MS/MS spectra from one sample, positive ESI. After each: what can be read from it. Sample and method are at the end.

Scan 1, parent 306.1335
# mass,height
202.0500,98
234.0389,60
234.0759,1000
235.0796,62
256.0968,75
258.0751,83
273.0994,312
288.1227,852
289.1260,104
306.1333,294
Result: No annotation. RT 1.7 min.

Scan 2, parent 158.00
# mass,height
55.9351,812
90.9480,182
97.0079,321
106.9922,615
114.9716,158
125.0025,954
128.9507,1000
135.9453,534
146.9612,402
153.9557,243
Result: Reads as inorganic or metal-containing ion. (p = 0.80). RT 1.7 min.

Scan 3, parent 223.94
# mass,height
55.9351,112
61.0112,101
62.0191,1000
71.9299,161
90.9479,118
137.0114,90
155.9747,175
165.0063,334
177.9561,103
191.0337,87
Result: Reads as inorganic or metal-containing ion. This scan alone may not settle the call. (p = 0.78). RT 1.7 min.

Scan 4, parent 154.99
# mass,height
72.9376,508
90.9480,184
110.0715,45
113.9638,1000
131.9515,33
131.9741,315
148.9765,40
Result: Reads as inorganic or metal-containing ion. (p = 0.80). RT 1.7 min.

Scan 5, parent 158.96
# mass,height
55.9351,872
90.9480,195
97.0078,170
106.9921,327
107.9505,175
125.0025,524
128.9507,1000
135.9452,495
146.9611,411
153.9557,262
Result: Reads as inorganic or metal-containing ion. (p = 0.80). RT 1.7 min.

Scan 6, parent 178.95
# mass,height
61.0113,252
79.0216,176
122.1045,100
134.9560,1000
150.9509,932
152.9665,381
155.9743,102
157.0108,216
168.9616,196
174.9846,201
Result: Reads as inorganic or metal-containing ion. (p = 0.80). RT 1.7 min.

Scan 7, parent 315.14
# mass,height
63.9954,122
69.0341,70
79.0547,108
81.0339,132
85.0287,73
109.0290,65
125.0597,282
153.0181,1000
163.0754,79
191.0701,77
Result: Fragments with one fitting formula: 125.0597 C7H9O2+, 109.0290 C6H5O2+, 85.0287 C4H5O2+, 81.0339 C5H5O+, 79.0547 C6H7+. RT 1.8 min.

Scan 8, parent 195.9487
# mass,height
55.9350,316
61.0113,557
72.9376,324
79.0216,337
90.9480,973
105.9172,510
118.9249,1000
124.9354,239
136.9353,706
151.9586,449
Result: Reads as inorganic or metal-containing ion. (p = 0.80). RT 1.8 min.

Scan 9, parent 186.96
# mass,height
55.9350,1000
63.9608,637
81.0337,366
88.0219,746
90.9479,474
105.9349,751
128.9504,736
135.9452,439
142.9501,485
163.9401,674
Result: Reads as inorganic or metal-containing ion. (p = 0.80). RT 1.8 min.

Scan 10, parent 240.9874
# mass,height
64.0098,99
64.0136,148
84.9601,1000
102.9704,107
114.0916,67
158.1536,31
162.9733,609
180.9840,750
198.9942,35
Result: Reads as inorganic or metal-containing ion. (p = 0.80). RT 1.8 min.

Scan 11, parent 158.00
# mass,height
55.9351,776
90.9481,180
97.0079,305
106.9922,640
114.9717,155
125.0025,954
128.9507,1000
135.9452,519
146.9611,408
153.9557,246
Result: Reads as inorganic or metal-containing ion. (p = 0.80). RT 1.8 min.

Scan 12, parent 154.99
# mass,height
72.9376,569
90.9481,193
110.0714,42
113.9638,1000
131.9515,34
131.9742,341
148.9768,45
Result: Reads as inorganic or metal-containing ion. (p = 0.80). RT 1.8 min.

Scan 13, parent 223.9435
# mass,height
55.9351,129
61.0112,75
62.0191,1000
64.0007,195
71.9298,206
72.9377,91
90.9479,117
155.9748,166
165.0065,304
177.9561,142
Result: Reads as inorganic or metal-containing ion. (p = 0.80). RT 1.8 min.

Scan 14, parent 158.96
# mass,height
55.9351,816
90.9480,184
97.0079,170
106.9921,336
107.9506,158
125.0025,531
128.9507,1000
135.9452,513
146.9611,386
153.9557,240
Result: Reads as inorganic or metal-containing ion. (p = 0.80). RT 1.8 min.

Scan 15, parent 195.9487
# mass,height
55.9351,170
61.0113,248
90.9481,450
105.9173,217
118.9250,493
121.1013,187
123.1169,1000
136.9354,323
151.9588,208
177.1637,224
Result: Reads as iron adduct ion (FeC4H4N4S+). (p = 0.97). RT 1.8 min.

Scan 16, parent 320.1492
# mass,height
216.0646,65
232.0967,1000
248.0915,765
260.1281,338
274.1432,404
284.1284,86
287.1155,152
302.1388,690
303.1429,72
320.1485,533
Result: No annotation. RT 1.8 min.

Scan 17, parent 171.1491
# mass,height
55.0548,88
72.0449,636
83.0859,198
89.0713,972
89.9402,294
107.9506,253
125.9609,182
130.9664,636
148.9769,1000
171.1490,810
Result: Fragments with one fitting formula: 89.0713 C3H9N2O+, 83.0859 C6H11+, 72.0449 C3H6NO+. RT 1.8 min.

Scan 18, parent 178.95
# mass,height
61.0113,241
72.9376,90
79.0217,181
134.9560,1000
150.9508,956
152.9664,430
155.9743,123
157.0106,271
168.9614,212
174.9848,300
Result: Reads as inorganic or metal-containing ion. (p = 0.80). RT 1.8 min.

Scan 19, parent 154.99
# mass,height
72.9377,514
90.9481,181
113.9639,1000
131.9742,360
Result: Reads as inorganic or metal-containing ion. (p = 0.80). RT 1.9 min.

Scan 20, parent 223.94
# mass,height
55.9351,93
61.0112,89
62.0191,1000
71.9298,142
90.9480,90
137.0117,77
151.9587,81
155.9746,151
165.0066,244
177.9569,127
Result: Reads as inorganic or metal-containing ion. This scan alone may not settle the call. (p = 0.78). RT 1.9 min.

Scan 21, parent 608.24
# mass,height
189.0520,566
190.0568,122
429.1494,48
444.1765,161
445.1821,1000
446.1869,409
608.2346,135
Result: The ion is C28H40NaO13+. The selected precursor is its M+1 isotope peak. RT 1.9 min.

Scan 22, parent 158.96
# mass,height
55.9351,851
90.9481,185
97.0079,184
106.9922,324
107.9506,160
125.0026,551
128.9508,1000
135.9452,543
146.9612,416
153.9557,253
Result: Reads as inorganic or metal-containing ion. (p = 0.80). RT 1.9 min.

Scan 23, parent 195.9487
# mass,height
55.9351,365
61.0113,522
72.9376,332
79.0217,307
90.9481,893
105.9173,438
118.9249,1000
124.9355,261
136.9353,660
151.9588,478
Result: Reads as inorganic or metal-containing ion. (p = 0.80). RT 1.9 min.

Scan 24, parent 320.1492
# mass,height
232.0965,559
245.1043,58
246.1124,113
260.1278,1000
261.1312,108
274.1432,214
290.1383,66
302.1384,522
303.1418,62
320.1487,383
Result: No annotation. RT 1.9 min.

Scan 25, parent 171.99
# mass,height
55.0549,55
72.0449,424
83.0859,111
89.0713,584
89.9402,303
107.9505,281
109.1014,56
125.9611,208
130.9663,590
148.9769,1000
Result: Reads as inorganic or metal-containing ion. (p = 0.80). RT 1.9 min.

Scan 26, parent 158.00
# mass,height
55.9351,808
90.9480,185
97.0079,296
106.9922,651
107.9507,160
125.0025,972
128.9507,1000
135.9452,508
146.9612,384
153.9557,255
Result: Reads as inorganic or metal-containing ion. (p = 0.80). RT 1.9 min.

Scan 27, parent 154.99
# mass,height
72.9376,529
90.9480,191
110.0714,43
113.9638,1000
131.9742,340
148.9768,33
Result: Reads as inorganic or metal-containing ion. (p = 0.80). RT 1.9 min.

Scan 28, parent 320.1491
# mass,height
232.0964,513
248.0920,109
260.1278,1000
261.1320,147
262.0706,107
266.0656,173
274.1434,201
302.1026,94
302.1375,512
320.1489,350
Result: No confident match or formula. RT 1.9 min.

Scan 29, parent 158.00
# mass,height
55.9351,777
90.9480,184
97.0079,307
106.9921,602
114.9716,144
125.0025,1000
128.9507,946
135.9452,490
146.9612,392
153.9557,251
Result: Reads as inorganic or metal-containing ion. (p = 0.80). RT 2.0 min.

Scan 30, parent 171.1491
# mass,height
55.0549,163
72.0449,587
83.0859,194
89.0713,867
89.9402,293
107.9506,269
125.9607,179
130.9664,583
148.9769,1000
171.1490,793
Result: Fragments with one fitting formula: 89.0713 C3H9N2O+, 83.0859 C6H11+, 72.0449 C3H6NO+. RT 2.0 min.

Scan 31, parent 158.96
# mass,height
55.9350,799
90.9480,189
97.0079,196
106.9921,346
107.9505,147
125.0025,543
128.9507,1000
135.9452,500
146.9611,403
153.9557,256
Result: Reads as inorganic or metal-containing ion. (p = 0.80). RT 2.0 min.

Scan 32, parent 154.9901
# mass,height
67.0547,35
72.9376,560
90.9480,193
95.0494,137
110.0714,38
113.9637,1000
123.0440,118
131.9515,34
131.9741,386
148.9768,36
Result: Reads as inorganic or metal-containing ion. (p = 0.80). RT 2.0 min.

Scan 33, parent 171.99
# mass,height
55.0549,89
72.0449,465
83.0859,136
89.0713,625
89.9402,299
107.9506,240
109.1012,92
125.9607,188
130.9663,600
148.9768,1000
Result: Reads as inorganic or metal-containing ion. (p = 0.80). RT 2.0 min.

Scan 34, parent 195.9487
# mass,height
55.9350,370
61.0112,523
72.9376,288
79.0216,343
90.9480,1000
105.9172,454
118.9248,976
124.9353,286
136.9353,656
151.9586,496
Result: Reads as inorganic or metal-containing ion. (p = 0.80). RT 2.0 min.

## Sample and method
Source: Euphorbiaceae
Acquired on: Q-Exactive Plus
Preparation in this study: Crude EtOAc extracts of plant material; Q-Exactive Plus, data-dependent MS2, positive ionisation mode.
Method: Q-Exactive Plus, ddMS2, positive mode
Setting: New Caledonia
Material: plant crude extract
Extract: ethyl acetate
Data set: New Caledonian Euphorbiaceae part1
Tags: euphorbiaceae, new-caledonia
